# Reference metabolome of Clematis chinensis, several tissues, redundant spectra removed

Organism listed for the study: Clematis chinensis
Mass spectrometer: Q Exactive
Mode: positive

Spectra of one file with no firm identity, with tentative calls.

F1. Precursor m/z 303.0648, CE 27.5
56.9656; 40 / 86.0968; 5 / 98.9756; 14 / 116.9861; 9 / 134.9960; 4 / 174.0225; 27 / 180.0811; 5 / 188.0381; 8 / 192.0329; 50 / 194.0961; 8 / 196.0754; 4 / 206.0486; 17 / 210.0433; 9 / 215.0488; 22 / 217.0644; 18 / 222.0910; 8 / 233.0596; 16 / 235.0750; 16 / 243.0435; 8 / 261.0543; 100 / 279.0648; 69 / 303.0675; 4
Likely calcium adduct ion: CaC13H15N2O4+. Confidence 0.72.

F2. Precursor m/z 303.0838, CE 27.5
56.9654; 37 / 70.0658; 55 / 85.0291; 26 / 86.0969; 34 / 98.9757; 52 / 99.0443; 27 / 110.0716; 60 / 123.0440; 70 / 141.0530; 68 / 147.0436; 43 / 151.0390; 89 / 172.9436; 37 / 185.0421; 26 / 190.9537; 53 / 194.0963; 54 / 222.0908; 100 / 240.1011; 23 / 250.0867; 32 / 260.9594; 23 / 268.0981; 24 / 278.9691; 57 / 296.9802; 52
Low-mass fragments fit 123.0440 C7H7O2+, 99.0443 C5H7O2+, 86.0969 C5H12N+, 85.0291 C4H5O2+, 70.0658 C4H8N+.

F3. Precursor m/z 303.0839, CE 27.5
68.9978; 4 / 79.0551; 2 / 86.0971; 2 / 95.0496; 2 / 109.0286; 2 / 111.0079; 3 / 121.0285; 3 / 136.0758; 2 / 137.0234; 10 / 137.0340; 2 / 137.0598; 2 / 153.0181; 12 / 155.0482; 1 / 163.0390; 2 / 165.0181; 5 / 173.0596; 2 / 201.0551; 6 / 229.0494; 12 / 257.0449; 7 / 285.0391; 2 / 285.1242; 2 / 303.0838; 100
Low-mass fragments fit 137.0340 C6H5N2O2+, 136.0758 C8H10NO+, 111.0079 C5H3O3+, 109.0286 C6H5O2+, 95.0496 C6H7O+, 86.0971 C5H12N+, 79.0551 C6H7+.

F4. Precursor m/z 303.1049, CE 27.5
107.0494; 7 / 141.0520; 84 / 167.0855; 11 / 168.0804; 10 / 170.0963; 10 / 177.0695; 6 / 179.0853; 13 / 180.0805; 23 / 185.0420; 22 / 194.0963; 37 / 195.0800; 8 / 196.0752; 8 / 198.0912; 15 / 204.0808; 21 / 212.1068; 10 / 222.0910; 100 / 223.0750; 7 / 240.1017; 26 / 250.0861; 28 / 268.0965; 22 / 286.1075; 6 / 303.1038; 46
Mass differences fit C6H10O5 to 141.0520. Low-mass fragments fit 107.0494 C7H7O+.

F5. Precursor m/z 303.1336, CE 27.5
107.0495; 8 <C7H7O+> / 134.0598; 6 <C8H8NO+> / 141.0520; 46 / 167.0855; 10 <C13H11+> / 168.0802; 8 <C12H10N+> / 170.0960; 8 <C12H12N+> / 179.0856; 11 <C14H11+> / 180.0804; 21 <C13H10N+> / 185.0420; 14 / 193.0884; 7 / 194.0963; 36 <C14H12N+> / 195.0805; 9 <C14H11O+> / 196.0753; 9 <C13H10NO+> / 198.0912; 14 <C13H12NO+> / 204.0804; 19 <C15H10N+ (loss of CH9NO4)> / 212.1068; 9 <C14H14NO+ (loss of C2H5NO3)> / 222.0910; 89 <C15H12NO+ (loss of CH7NO3)> / 226.0858; 7 <C14H12NO2+ (loss of C2H7NO2)> / 240.1015; 22 <C15H14NO2+ (loss of CH5NO2)> / 250.0858; 24 <C16H12NO2+ (loss of 2 H2O + NH3)> / 268.0964; 18 <C16H14NO3+ (loss of H2O + NH3)> / 303.1337; 100 <C16H19N2O4+ precursor>
Likely formula C16H18N2O4 ([M+H]+, ion C16H19N2O4+). Confidence 0.81.

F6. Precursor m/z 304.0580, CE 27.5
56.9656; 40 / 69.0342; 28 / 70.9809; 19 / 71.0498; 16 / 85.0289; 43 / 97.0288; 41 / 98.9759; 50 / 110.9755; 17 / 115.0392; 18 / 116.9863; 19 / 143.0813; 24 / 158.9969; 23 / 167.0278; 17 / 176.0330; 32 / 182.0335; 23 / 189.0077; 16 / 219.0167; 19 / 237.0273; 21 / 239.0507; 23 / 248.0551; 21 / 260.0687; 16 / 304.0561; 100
Mass differences fit CO2 to 260.0687. Low-mass fragments fit 143.0813 C6H11N2O2+, 115.0392 C5H7O3+, 97.0288 C5H5O2+, 85.0289 C4H5O2+, 71.0498 C4H7O+, 69.0342 C4H5O+.

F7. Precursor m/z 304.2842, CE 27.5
56.0503; 32 <C3H6N+> / 57.0707; 31 <C4H9+> / 58.0660; 19 <C3H8N+> / 60.0451; 5 <C2H6NO+> / 68.0503; 2 / 71.0863; 18 <C5H11+> / 74.0607; 27 <C3H8NO+> / 85.1016; 9 <C6H13+> / 86.0606; 4 <C4H8NO+> / 88.0763; 2 <C4H10NO+> / 118.0863; 10 <C5H12NO2+> / 122.0812; 52 <C4H12NO3+> / 137.0596; 6 / 256.2637; 3 <C16H34NO+ (loss of CH4O2)> / 304.2843; 100 <C17H38NO3+ precursor>
[M+H]+ of C17H37NO3; a weak lead is N,N-bis(2-hydroxyethyl)tridecan-1-amine oxide, CCCCCCCCCCCCC[N+]([O-])(CCO)CCO or something close to it. Confidence 0.51.
Chance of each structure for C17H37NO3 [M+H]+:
  N,N-bis(2-hydroxyethyl)tridecan-1-amine oxide, CCCCCCCCCCCCC[N+]([O-])(CCO)CCO, p=0.51
  CCCCCCCCCCCC(C)[N+]([O-])(CCO)CCO (in silico), p=0.03
  not listed, p=0.46

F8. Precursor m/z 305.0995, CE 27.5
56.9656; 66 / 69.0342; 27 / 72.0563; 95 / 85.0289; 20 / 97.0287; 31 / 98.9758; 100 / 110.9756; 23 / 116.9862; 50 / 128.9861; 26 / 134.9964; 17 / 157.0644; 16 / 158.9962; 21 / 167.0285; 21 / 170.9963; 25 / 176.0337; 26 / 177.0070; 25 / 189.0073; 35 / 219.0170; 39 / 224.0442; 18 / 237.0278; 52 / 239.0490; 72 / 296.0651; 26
Low-mass fragments fit 97.0287 C5H5O2+, 85.0289 C4H5O2+, 69.0342 C4H5O+.

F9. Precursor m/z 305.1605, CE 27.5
70.0658; 100 <C4H8N+> / 112.0871; 35 <C5H10N3+> / 145.0283; 5 <C9H5O2+> / 177.0545; 3 / 305.1604; 8 <C15H21N4O3+ precursor>
Ion formula probably C15H21N4O3+. Confidence 0.54.
Chance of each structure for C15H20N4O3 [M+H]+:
  COc1cc(C=CC(=O)NC2CCCN2C(=N)N)ccc1O (in silico), p=0.13
  not listed, p=0.87

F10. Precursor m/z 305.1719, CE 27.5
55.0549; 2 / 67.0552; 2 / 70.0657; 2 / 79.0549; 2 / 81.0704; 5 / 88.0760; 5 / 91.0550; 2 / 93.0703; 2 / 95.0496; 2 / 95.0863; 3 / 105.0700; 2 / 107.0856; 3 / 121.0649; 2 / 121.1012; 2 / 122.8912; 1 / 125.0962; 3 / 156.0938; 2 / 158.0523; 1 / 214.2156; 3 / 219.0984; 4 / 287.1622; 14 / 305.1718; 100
Mass differences fit H2O to 287.1622. Low-mass fragments fit 125.0962 C8H13O+, 121.1012 C9H13+, 121.0649 C8H9O+, 107.0856 C8H11+, 105.0700 C8H9+, 95.0863 C7H11+, 95.0496 C6H7O+, 93.0703 C7H9+, 91.0550 C7H7+, 88.0760 C4H10NO+, 81.0704 C6H9+, 79.0549 C6H7+, 70.0657 C4H8N+, 55.0549 C4H7+.

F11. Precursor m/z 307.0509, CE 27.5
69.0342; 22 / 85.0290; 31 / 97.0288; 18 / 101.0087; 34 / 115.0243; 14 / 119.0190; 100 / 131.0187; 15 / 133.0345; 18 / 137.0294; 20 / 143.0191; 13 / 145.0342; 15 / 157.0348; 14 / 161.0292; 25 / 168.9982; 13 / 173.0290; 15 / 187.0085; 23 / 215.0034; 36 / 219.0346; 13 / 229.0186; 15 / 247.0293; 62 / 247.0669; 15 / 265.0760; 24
Mass differences fit C2H4O2 to 247.0293, C6H8O6 to 131.0187. Low-mass fragments fit 97.0288 C5H5O2+, 85.0290 C4H5O2+, 69.0342 C4H5O+.

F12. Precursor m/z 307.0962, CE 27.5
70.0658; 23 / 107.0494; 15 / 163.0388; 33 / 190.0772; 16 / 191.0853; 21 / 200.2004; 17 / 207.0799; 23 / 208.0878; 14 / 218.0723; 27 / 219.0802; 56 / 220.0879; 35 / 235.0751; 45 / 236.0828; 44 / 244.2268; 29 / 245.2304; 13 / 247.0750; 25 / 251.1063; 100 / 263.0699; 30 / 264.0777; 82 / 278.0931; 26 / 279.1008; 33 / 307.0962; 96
Mass differences fit CO to 279.1008, C2H4O2 to 247.0750. Low-mass fragments fit 107.0494 C7H7O+, 70.0658 C4H8N+.

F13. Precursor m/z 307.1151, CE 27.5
85.0288; 2 / 117.0548; 2 / 163.0384; 4 <C9H7O3+> / 178.0858; 3 / 202.0599; 34 <C10H11NaO3+•> / 247.1076; 2 / 265.1167; 4 / 275.0888; 65 <C13H16NaO5+ (loss of CH4O)> / 276.0913; 2 / 289.1164; 3 / 307.1142; 100 <C14H20NaO6+ precursor>
Likely formula C14H20O6 ([M+Na]+, ion C14H20NaO6+). Confidence 0.78.

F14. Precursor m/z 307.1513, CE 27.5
55.0549; 4 <C4H7+> / 67.0550; 5 <C5H7+> / 69.0705; 3 <C5H9+> / 79.0547; 3 <C6H7+> / 81.0704; 8 <C6H9+> / 88.0761; 2 / 91.0546; 5 <C7H7+> / 93.0704; 7 <C7H9+> / 95.0495; 2 <C6H7O+> / 95.0860; 6 <C7H11+> / 105.0702; 3 <C8H9+> / 107.0858; 2 <C8H11+> / 109.1014; 4 <C8H13+> / 119.0856; 2 <C9H11+> / 121.0649; 7 <C8H9O+> / 121.1014; 3 <C9H13+> / 139.0360; 2 <C5H8NaO3+> / 145.0282; 2 <C9H5O2+> / 163.0392; 4 <C9H7O3+> / 177.0548; 2 / 289.1790; 4 / 307.1511; 100 <C15H24NaO5+ precursor>
Ion formula probably C15H24NaO5+. Confidence 0.88.

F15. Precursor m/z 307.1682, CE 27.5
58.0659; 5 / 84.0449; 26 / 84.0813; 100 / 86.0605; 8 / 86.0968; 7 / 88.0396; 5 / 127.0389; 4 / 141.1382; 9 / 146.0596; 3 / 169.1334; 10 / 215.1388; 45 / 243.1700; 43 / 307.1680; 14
Candidate ion formulas, none certain: C13H27N2O4S+ 0.50. If right, neutral C13H26N2O4S, [M+H]+. If C13H27N2O4S+: peaks explained: 243.1700 C12H23N2O3+, 215.1388 C10H19N2O3+, 169.1334 C9H17N2O+, 141.1382 C8H17N2+, 88.0396 C3H6NO2+, 86.0968 C5H12N+, 86.0605 C4H8NO+, 84.0813 C5H10N+, 84.0449 C4H6NO+, 58.0659 C3H8N+.

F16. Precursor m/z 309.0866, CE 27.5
55.0550; 2 / 67.0549; 2 <C5H7+> / 69.0705; 3 / 79.0546; 1 <C6H7+> / 81.0704; 5 / 91.0548; 1 <C7H7+> / 93.0703; 2 / 95.0860; 3 / 105.0698; 1 / 107.0857; 2 / 109.1014; 2 / 147.0438; 1 <C9H7O2+> / 221.0705; 4 <C14H9N2O+ (loss of C3H4O3)> / 222.0788; 3 <C14H10N2O+•> / 249.0659; 9 <C15H9N2O2+ (loss of C2H4O2)> / 250.0732; 22 <C15H10N2O2+•> / 251.0788; 1 / 266.0682; 4 <C15H10N2O3+•> / 267.0753; 2 / 277.0597; 1 / 281.0550; 2 <C15H9N2O4+ (loss of C2H4)> / 309.0862; 100 <C17H13N2O4+ precursor>
Ion formula probably C17H13N2O4+. Confidence 0.60.
Chance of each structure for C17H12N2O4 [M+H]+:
  COC(=O)C1(O)c2ccccc2N=C2C(=O)c3ccccc3N21, p=0.21
  not listed, p=0.79

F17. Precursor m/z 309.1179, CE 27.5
55.0549; 6 <C4H7+> / 57.0342; 12 <C3H5O+> / 67.0548; 6 <C5H7+> / 69.0340; 7 <C4H5O+> / 71.0499; 27 <C4H7O+> / 75.0447; 12 <C3H7O2+> / 81.0705; 9 <C6H9+> / 83.0497; 9 <C5H7O+> / 85.0290; 100 <C4H5O2+> / 97.0287; 5 <C5H5O2+> / 129.0547; 21 <C6H9O3+> / 147.0440; 13 <C9H7O2+> / 147.0651; 10 <C6H11O4+> / 206.0729; 5 / 221.0702; 9 / 222.0779; 9 / 249.0652; 23 / 249.0903; 11 / 250.0738; 42 / 266.0678; 10 / 277.0859; 14 / 281.1173; 10
Ion formula probably C12H21O9+. Confidence 0.86.

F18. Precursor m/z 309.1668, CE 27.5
55.0550; 12 <C4H7+> / 67.0549; 17 <C5H7+> / 69.0706; 8 <C5H9+> / 79.0547; 17 <C6H7+> / 81.0704; 24 <C6H9+> / 83.0861; 7 <C6H11+> / 91.0546; 11 <C7H7+> / 93.0702; 17 <C7H9+> / 95.0496; 8 <C6H7O+> / 95.0859; 15 <C7H11+> / 97.1015; 9 <C7H13+> / 105.0700; 9 <C8H9+> / 107.0857; 8 <C8H11+> / 109.1013; 5 <C8H13+> / 119.0856; 5 <C9H11+> / 121.1013; 7 <C9H13+> / 123.0804; 11 <C8H11O+> / 125.0960; 7 <C8H13O+> / 133.1013; 5 <C10H13+> / 273.1846; 7 / 291.1945; 15 / 309.1670; 100 <C15H26NaO5+ precursor>
Ion formula probably C15H26NaO5+. Confidence 0.59.

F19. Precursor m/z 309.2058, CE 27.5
55.0187; 6 <C3H3O+> / 55.0550; 8 <C4H7+> / 67.0551; 14 <C5H7+> / 69.0706; 10 <C5H9+> / 79.0550; 15 <C6H7+> / 81.0705; 43 <C6H9+> / 83.0861; 5 <C6H11+> / 93.0704; 10 <C7H9+> / 95.0859; 10 <C7H11+> / 105.0702; 5 <C8H9+> / 107.0859; 9 <C8H11+> / 109.0653; 13 <C7H9O+> / 109.1016; 6 <C8H13+> / 111.0444; 12 <C6H7O2+> / 119.0857; 6 <C9H11+> / 135.1169; 6 <C10H15+> / 137.0596; 100 <C8H9O2+> / 161.0960; 6 <C11H13O+> / 231.1739; 8 <C16H23O+ (loss of C2H6O3)> / 249.1846; 11 <C16H25O2+ (loss of C2H4O2)> / 277.1792; 40 <C17H25O3+ (loss of CH4O)> / 295.1906; 8 <C17H27O4+ (loss of CH2)>
Likely formula C18H28O4 ([M+H]+, ion C18H29O4+). Confidence 0.79.

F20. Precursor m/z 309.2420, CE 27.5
53.0394; 16 <C4H5+> / 55.0550; 26 <C4H7+> / 67.0549; 62 <C5H7+> / 69.0705; 40 <C5H9+> / 79.0548; 36 <C6H7+> / 81.0340; 68 <C5H5O+> / 81.0704; 63 <C6H9+> / 83.0498; 17 <C5H7O+> / 91.0546; 30 <C7H7+> / 93.0703; 38 <C7H9+> / 95.0494; 37 <C6H7O+> / 95.0861; 28 <C7H11+> / 97.1016; 13 <C7H13+> / 105.0702; 25 <C8H9+> / 107.0858; 33 <C8H11+> / 109.0649; 13 <C7H9O+> / 109.1012; 16 <C8H13+> / 125.0961; 16 <C8H13O+> / 133.1006; 15 <C10H13+> / 151.1116; 51 <C10H15O+> / 231.2101; 14 <C17H27+ (loss of C2H6O3)> / 277.2159; 100 <C18H29O2+ (loss of CH4O)>
Tentatively the lipid FA 18:3;O methyl ester (C19H32O3, [M+H]+). Confidence 0.62.

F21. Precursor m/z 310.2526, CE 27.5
70.0658; 12 <C4H8N+> / 79.0547; 4 <C6H7+> / 81.0705; 4 <C6H9+> / 91.0545; 4 <C7H7+> / 93.0705; 4 <C7H9+> / 105.0701; 4 <C8H9+> / 119.0856; 5 <C9H11+> / 122.0965; 8 <C8H12N+> / 129.0699; 10 <C10H9+> / 131.0855; 5 <C10H11+> / 143.0854; 8 <C11H11+> / 145.1006; 4 <C11H13+> / 157.1008; 8 <C12H13+> / 171.1166; 4 <C13H15+> / 173.1326; 4 <C13H17+> / 174.1270; 4 <C12H16N+> / 186.1272; 5 <C13H16N+> / 199.1483; 4 <C15H19+> / 212.1420; 3 / 240.1748; 4 <C17H22N+ (loss of C5H10)> / 252.1744; 5 <C18H22N+ (loss of C4H10)> / 310.2522; 100 <C22H32N+ precursor>
Ion formula probably C22H32N+. Confidence 0.77.

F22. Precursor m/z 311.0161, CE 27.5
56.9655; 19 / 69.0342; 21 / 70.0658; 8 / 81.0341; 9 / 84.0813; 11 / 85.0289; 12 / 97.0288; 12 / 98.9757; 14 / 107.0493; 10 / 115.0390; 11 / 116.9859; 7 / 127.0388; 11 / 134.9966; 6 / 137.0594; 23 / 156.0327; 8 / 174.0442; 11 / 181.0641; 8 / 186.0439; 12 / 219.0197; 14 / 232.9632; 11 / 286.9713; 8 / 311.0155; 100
Low-mass fragments fit 115.0390 C5H7O3+, 107.0493 C7H7O+, 97.0288 C5H5O2+, 85.0289 C4H5O2+, 84.0813 C5H10N+, 81.0341 C5H5O+, 70.0658 C4H8N+, 69.0342 C4H5O+.
